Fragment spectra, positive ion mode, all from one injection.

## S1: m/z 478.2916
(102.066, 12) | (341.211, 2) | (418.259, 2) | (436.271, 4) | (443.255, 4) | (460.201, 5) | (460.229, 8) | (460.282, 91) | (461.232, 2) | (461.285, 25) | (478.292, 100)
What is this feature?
Losses from the precursor: H2O to 460.282. Likely formula C25H39N3O6 ([M+H]+, ion C25H40N3O6+). (p = 0.87). RT 8.5 min.

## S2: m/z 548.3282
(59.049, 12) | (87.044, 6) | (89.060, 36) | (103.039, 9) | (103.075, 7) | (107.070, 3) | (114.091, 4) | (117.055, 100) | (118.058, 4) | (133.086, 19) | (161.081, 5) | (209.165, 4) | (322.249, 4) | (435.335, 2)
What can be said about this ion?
Likely COC(=O)COCCOCCOCCOCCOCCOCCOCCOCCOCCOCCO (C23H46O13, [M+NH4]+). (p = 0.71). RT 7.7 min.
Possible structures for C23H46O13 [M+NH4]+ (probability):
  0.71 COC(=O)COCCOCCOCCOCCOCCOCCOCCOCCOCCOCCO
  0.04 O=C(O)CCOCCOCCOCCOCCOCCOCCOCCOCCOCCOCCO
  0.25 not listed

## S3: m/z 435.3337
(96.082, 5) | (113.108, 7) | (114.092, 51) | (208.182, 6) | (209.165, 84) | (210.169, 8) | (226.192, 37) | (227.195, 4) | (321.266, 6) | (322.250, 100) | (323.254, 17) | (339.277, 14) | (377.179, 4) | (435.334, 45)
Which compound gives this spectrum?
Ion formula probably C24H43N4O3+. (p = 0.57). RT 6.1 min.

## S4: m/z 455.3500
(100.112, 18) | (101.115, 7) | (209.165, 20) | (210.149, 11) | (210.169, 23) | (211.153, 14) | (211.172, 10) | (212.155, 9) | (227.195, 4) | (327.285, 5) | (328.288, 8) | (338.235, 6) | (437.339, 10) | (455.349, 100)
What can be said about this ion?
Losses from the precursor: H2O to 437.339. Low-mass fragments fit 100.112 C6H14N+. RT 7.2 min.

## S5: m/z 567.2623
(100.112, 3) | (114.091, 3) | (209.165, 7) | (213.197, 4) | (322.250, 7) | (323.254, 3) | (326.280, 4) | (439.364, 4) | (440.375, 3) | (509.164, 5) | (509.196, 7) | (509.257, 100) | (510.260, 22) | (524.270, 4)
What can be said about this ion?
[M+Na]+ of C23H44O14; best candidate, uncertain: COC(=O)COCCOCCOCCOCCOCCOCCOCCOCCOCCOCC(=O)O. Class: Carboxylic acids and derivatives. Another ion of the same compound would help confirm this. (p = 0.57). RT 7.9 min.

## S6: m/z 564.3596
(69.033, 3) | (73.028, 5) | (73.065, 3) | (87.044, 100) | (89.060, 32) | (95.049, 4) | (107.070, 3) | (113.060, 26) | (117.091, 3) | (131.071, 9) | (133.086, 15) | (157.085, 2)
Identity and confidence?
Likely dodecaethylene glycol, OCCOCCOCCOCCOCCOCCOCCOCCOCCOCCOCCOCCO (C24H50O13, [M+NH4]+). (p = 0.85). RT 8.1 min.
Possible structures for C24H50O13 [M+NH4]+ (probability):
  0.85 dodecaethylene glycol, OCCOCCOCCOCCOCCOCCOCCOCCOCCOCCOCCOCCO
  0.15 not listed

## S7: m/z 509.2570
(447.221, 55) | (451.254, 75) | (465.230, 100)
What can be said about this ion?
Likely COC(=O)COCCOCCOCCOCCOCCOCCOCCOCCOCCO (C21H42O12, [M+Na]+). Another ion of the same compound would help confirm this. (p = 0.74). RT 7.3 min.

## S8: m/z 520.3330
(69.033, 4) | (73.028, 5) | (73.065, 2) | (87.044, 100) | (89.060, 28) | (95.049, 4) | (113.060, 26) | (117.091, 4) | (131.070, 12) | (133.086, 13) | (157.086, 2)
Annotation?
Fragments: 133.086 C6H13O3+, 131.070 C6H11O3+, 113.060 C6H9O2+, 89.060 C4H9O2+, 87.044 C4H7O2+, 73.028 C3H5O2+. Likely undecaethylene glycol, OCCOCCOCCOCCOCCOCCOCCOCCOCCOCCOCCO (C22H46O12, [M+NH4]+). Class: Organooxygen compounds. (p = 0.70). RT 7.7 min.
Possible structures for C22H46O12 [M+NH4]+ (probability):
  0.70 undecaethylene glycol, OCCOCCOCCOCCOCCOCCOCCOCCOCCOCCOCCO
  0.30 not listed

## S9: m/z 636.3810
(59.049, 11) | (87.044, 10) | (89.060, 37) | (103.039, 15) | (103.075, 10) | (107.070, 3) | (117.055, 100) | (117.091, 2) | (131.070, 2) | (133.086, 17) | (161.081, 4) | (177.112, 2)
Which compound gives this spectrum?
Likely COC(=O)COCCOCCOCCOCCOCCOCCOCCOCCOCCOCCOCCOCCO (C27H54O15, [M+NH4]+). Class: Carboxylic acids and derivatives. (p = 0.73). RT 8.4 min.
Possible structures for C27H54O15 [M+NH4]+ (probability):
  0.73 COC(=O)COCCOCCOCCOCCOCCOCCOCCOCCOCCOCCOCCOCCO
  0.06 O=C(O)CCOCCOCCOCCOCCOCCOCCOCCOCCOCCOCCOCCOCCO
  0.21 not listed

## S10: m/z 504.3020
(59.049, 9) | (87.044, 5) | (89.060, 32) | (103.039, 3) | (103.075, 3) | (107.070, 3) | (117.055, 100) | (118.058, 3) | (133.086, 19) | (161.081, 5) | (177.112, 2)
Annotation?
Main product ions: 117.055 C5H9O3+, 89.060 C4H9O2+. Likely COC(=O)COCCOCCOCCOCCOCCOCCOCCOCCOCCO (C21H42O12, [M+NH4]+). (p = 0.79). RT 7.3 min.
Possible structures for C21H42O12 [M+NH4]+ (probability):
  0.79 COC(=O)COCCOCCOCCOCCOCCOCCOCCOCCOCCO
  0.21 not listed

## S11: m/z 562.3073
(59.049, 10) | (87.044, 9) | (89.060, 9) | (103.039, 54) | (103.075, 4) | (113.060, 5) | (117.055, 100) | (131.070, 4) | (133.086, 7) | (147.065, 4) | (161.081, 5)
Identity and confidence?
[M+NH4]+ of C23H44O14; best candidate, uncertain: COC(=O)COCCOCCOCCOCCOCCOCCOCCOCCOCCOCC(=O)O. Class: Carboxylic acids and derivatives. (p = 0.63). RT 7.9 min.
Possible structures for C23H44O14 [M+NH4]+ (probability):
  0.63 COC(=O)COCCOCCOCCOCCOCCOCCOCCOCCOCCOCC(=O)O
  0.37 not listed

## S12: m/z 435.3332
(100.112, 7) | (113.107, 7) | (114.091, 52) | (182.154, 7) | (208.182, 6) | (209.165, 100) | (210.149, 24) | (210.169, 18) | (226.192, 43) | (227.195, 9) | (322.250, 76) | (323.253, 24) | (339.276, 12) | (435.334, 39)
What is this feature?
Ion formula probably C24H43N4O3+. (p = 0.57). RT 6.7 min.

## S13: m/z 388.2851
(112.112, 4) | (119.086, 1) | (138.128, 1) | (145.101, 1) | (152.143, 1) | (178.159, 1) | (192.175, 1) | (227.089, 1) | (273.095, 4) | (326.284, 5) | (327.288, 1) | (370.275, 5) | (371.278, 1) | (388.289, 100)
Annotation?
Losses from the precursor: H2O to 370.275. Low-mass fragments fit 152.143 C10H18N+, 145.101 C11H13+, 138.128 C9H16N+, 119.086 C9H11+, 112.112 C7H14N+. RT 7.0 min.

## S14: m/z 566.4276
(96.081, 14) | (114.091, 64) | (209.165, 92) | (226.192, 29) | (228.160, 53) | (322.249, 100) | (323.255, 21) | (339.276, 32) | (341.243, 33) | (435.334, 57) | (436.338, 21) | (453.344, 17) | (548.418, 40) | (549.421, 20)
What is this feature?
Losses from the precursor: H2O to 548.418. Ion formula probably C30H56N5O5+. (p = 0.64). RT 7.2 min.
Possible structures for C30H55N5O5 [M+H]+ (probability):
  0.11 O=C1CCCCCNC(=O)CCCCCNC(=O)CCCCCNC(=O)CCCCCNC(=O)CCCCCN1
  0.07 N#CCCCCCNC(=O)CCCCCNC(=O)CCCCCNC(=O)CCCCCNC(=O)CCCCCO (in silico)
  0.82 not listed

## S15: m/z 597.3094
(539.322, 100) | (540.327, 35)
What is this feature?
The ion is C25H50NaO14+. Another ion of the same compound would help confirm this. RT 8.1 min.

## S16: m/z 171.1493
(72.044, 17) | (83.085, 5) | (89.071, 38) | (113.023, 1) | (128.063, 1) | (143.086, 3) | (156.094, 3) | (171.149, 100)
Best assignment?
Fragments: 89.071 C3H9N2O+, 83.085 C6H11+, 72.044 C3H6NO+. [M+H]+ of C9H18N2O; best candidate, uncertain: 3-Cyclohexyl-1,1-dimethylurea, CN(C)C(=O)NC1CCCCC1. (p = 0.54). RT 7.8 min.
Possible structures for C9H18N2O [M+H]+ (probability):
  0.54 3-Cyclohexyl-1,1-dimethylurea, CN(C)C(=O)NC1CCCCC1
  0.46 not listed

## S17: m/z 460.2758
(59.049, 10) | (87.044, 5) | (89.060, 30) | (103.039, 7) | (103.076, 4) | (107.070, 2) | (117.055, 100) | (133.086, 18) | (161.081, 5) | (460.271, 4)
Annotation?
Likely COC(=O)COCCOCCOCCOCCOCCOCCOCCOCCO (C19H38O11, [M+NH4]+). (p = 0.73). RT 6.9 min.
Possible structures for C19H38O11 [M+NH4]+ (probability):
  0.73 COC(=O)COCCOCCOCCOCCOCCOCCOCCOCCO
  0.05 O=C(O)CCOCCOCCOCCOCCOCCOCCOCCOCCO
  0.22 not listed

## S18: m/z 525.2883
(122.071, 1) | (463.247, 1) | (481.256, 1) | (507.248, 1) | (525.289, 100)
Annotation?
Ion formula probably C22H46NaO12+. A better scan would help confirm this. RT 6.4 min.

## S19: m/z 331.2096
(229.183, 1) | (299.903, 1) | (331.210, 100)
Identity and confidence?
The ion is C15H32NaO6+. Another ion of the same compound would help confirm this. RT 8.3 min.

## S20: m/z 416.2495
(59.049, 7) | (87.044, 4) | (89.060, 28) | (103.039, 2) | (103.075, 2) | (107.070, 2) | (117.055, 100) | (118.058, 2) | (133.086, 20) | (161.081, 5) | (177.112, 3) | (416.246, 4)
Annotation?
Likely COC(=O)COCCOCCOCCOCCOCCOCCOCCO (C17H34O10, [M+NH4]+). (p = 0.70). RT 6.5 min.
Possible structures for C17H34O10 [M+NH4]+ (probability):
  0.70 COC(=O)COCCOCCOCCOCCOCCOCCOCCO
  0.04 O=C(O)CCOCCOCCOCCOCCOCCOCCOCCO
  0.26 not listed

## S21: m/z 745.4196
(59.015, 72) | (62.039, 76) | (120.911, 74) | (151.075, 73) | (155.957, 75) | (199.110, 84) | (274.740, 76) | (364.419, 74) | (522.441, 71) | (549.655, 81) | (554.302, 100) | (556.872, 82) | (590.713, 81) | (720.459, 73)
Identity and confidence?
The ion is C32H66NaO17+. Another ion of the same compound would help confirm this. RT 8.1 min.

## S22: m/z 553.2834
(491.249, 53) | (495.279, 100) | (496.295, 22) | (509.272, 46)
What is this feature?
The ion is C23H46NaO13+. Another ion of the same compound would help confirm this. RT 7.7 min.

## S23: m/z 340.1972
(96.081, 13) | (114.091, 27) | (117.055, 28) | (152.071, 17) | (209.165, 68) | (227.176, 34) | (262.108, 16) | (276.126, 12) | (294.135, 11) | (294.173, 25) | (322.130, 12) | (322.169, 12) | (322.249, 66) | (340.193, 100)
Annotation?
Low-mass fragments fit 117.055 C5H9O3+, 114.091 C6H12NO+, 96.081 C6H10N+. RT 6.3 min.

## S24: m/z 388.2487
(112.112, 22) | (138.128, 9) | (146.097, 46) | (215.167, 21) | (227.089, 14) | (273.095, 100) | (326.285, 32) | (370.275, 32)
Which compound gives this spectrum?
Low-mass fragments fit 146.097 C10H12N+, 138.128 C9H16N+, 112.112 C7H14N+. RT 7.0 min.

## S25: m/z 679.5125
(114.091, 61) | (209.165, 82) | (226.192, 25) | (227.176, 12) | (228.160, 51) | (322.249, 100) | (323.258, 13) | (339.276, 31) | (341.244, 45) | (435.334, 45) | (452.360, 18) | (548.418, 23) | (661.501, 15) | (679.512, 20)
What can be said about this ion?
Losses from the precursor: H2O to 661.501. Ion formula probably C36H67N6O6+. A better scan would help confirm this. (p = 0.79). RT 8.4 min.

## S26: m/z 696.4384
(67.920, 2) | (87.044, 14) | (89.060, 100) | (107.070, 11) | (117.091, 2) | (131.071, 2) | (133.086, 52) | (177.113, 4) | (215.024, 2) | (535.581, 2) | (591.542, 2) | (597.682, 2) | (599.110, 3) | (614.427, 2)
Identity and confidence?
Likely HO-PEG15-OH, OCCOCCOCCOCCOCCOCCOCCOCCOCCOCCOCCOCCOCCOCCOCCO (C30H62O16, [M+NH4]+). (p = 0.87). RT 7.8 min.
Possible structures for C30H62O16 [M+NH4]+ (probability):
  0.87 HO-PEG15-OH, OCCOCCOCCOCCOCCOCCOCCOCCOCCOCCOCCOCCOCCOCCOCCO
  0.13 not listed

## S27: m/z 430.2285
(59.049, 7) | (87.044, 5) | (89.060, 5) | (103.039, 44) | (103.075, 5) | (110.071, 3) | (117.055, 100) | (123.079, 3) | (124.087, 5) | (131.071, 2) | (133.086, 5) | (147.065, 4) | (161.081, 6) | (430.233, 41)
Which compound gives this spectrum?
Likely COC(=O)COCCOCCOCCOCCOCCOCCOCC(=O)O (C17H32O11, [M+NH4]+). (p = 0.73). RT 6.6 min.
Possible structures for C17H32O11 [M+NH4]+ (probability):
  0.73 COC(=O)COCCOCCOCCOCCOCCOCCOCC(=O)O
  0.27 not listed

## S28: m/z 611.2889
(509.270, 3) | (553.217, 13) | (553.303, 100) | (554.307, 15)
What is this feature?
The ion is C25H48NaO15+. Another ion of the same compound would help confirm this. RT 8.3 min.

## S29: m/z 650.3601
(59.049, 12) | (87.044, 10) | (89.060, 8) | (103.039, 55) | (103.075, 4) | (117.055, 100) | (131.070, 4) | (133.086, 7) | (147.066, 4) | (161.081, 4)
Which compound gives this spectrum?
Assigned ions: 133.086 C6H13O3+, 117.055 C5H9O3+, 103.039 C4H7O3+, 89.060 C4H9O2+, 87.044 C4H7O2+, 59.049 C3H7O+. Likely COC(=O)COCCOCCOCCOCCOCCOCCOCCOCCOCCOCCOCCOCC(=O)O (C27H52O16, [M+NH4]+). (p = 0.71). RT 8.6 min.
Possible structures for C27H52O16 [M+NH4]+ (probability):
  0.71 COC(=O)COCCOCCOCCOCCOCCOCCOCCOCCOCCOCCOCCOCC(=O)O
  0.29 not listed

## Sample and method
Source given for the study: environmental samples
MS platform: Q Exactive
Preparation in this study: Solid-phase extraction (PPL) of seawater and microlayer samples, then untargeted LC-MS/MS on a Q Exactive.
Setting: seaspray mesocosm
Extract: solid-phase extraction (PPL)
Material: total organic matter
Data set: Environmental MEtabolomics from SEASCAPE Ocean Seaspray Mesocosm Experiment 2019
